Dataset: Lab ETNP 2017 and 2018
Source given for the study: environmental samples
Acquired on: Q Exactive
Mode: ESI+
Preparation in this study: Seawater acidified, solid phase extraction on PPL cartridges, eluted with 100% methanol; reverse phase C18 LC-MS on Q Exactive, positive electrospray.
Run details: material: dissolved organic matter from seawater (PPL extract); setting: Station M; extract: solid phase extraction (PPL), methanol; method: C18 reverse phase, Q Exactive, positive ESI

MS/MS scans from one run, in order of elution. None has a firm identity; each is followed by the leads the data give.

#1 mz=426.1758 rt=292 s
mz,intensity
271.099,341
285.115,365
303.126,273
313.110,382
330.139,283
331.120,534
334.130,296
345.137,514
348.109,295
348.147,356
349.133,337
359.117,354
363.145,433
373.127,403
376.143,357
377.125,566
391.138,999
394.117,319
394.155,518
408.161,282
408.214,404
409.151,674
Composition C20H28NO9+; not identified further. Another ion of the same compound would help confirm this.

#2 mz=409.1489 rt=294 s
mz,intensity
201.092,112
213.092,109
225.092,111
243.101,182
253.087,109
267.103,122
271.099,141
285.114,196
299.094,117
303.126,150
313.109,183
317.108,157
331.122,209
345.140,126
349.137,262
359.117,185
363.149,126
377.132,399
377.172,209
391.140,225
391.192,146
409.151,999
Ion formula probably C20H25O9+. A better scan would help confirm this.

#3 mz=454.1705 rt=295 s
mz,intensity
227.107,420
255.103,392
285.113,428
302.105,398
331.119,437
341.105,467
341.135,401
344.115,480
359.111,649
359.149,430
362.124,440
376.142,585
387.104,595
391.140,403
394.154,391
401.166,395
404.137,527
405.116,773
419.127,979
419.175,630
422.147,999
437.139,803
Ion formula probably C19H29NNaO10+. Another ion of the same compound would help confirm this.
